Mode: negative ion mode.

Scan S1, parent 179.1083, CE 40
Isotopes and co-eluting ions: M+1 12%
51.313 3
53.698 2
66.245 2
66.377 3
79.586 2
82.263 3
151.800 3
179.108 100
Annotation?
Tentative composition C11H15O2-. This scan alone may not settle the call. Eluted at 782 s.

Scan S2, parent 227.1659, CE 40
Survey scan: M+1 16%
71.050 23 C4H7O-
139.936 8
140.930 14
141.845 9
183.176 35 C12H23O-
198.106 8
227.165 100 C13H23O3- (precursor)
What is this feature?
The ion is C13H23O3-. This scan alone may not settle the call. Eluted at 774 s.

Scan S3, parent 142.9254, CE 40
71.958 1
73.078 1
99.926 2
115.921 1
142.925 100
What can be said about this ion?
Likely inorganic or metal-containing ion. Eluted at 777 s.

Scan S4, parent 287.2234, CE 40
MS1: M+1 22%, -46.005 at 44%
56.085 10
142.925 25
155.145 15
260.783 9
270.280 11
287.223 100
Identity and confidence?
The ion is C16H31O4-. This scan alone may not settle the call. Eluted at 780 s.

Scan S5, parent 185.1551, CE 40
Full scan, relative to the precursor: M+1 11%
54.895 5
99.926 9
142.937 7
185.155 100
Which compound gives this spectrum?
The ion is C11H21O2-. Eluted at 786 s.

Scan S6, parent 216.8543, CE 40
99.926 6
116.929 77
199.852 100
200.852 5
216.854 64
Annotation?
Likely inorganic or metal-containing ion. Eluted at 786 s.

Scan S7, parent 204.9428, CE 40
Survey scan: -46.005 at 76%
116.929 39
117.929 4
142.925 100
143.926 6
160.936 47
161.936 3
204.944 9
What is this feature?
Likely inorganic or metal-containing ion. Eluted at 778 s.

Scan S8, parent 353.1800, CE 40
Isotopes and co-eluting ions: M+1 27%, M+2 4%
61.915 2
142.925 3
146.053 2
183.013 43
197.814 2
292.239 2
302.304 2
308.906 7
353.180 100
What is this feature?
Candidate ion formulas, none certain: C19H29O4S- (score 0.34, explains 36%). Eluted at 774 s.

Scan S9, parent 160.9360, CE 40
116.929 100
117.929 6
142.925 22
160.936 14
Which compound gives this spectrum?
Likely inorganic or metal-containing ion. Eluted at 782 s.

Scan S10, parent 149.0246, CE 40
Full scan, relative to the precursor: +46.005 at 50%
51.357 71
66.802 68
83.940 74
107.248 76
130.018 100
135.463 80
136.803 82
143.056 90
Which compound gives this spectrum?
Tentative composition C8H5O3-. This scan alone may not settle the call. Some main peaks are unassigned, so the spectrum may be mixed. Eluted at 774 s.

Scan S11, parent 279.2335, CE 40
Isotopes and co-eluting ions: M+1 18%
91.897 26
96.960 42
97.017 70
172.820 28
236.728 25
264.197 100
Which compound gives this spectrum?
Tentative composition C18H31O2-. This scan alone may not settle the call. Some main peaks are unassigned, so the spectrum may be mixed. Eluted at 785 s.

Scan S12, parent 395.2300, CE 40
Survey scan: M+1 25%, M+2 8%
53.197 10
56.551 10
59.014 100 C2H3O2-
80.974 11
105.564 12
111.648 14
115.551 11
137.013 13
200.395 13
What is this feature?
Tentative composition C18H35O9-. This scan alone may not settle the call. Eluted at 783 s.

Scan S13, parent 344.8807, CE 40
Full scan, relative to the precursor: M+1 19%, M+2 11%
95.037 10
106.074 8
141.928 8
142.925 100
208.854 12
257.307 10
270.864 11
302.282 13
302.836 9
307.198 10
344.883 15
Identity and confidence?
Likely inorganic or metal-containing ion. Eluted at 774 s.

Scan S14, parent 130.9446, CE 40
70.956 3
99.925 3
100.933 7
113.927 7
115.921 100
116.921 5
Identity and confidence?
Likely inorganic or metal-containing ion. Eluted at 783 s.

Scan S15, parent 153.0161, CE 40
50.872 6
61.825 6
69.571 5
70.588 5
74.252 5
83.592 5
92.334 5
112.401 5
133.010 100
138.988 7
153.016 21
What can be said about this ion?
Ion C8H3F2O-, likely [M-H]- of C8H4F2O; structure open. This scan alone may not settle the call. Eluted at 784 s.

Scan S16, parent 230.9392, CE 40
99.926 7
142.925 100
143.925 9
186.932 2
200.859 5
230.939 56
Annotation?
Likely inorganic or metal-containing ion. Eluted at 777 s.

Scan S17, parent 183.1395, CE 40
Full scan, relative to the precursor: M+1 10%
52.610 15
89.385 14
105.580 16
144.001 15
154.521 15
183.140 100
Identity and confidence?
Tentative composition C11H19O2-. This scan alone may not settle the call. Eluted at 775 s.

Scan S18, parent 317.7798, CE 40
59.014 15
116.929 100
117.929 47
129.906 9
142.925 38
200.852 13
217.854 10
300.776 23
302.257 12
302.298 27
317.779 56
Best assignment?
Likely inorganic or metal-containing ion. The spectrum may be mixed. Eluted at 785 s.

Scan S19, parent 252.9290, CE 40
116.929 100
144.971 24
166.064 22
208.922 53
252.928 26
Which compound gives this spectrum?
Likely inorganic or metal-containing ion. The spectrum may be mixed. Eluted at 777 s.

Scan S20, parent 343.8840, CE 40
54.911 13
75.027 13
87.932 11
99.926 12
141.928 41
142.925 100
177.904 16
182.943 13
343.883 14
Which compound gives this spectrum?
Likely inorganic or metal-containing ion. The spectrum may be mixed. Eluted at 776 s.

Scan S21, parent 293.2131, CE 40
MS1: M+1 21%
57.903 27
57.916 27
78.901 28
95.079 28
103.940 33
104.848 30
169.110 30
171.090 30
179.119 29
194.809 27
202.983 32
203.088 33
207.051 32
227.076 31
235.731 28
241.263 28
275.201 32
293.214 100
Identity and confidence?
Tentative composition C18H29O3-. Some main peaks are unassigned, so the spectrum may be mixed. Eluted at 783 s.

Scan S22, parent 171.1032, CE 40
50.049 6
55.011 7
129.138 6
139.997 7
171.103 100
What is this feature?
Tentative composition C9H15O3-. The spectrum may be mixed. Eluted at 780 s.

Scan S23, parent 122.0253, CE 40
63.995 13 C4O-•
66.035 26 C4H4N-
94.030 93 C5H4NO-
122.025 100 C6H4NO2- (precursor)
Best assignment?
Ion C6H4NO2-, likely [M-H]- of C6H5NO2; structure open. Eluted at 781 s.

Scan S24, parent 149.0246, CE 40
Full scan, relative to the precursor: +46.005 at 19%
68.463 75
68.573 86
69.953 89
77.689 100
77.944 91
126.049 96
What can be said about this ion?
Tentative composition C8H5O3-. This scan alone may not settle the call. Some main peaks are unassigned, so the spectrum may be mixed. Eluted at 784 s.

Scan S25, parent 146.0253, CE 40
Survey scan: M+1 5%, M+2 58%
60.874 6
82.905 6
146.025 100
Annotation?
Tentative composition C8H4NO2-. This scan alone may not settle the call. Eluted at 782 s.

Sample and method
Sample origin: Mus musculus
Instrument: Thermo Q Exactive HF hybrid Orbitrap
Genotype: wild type
Strain: FVB129 (wild-type control for FMR1)
Material: anterior cingulate cortex
Run details: sample source: Anterior Cingulate Cortex; treatment: WT; chromatography: Reversed phase; Thermo Hypersil GOLD aQ (100 x 2.1mm,1.9um)
Project: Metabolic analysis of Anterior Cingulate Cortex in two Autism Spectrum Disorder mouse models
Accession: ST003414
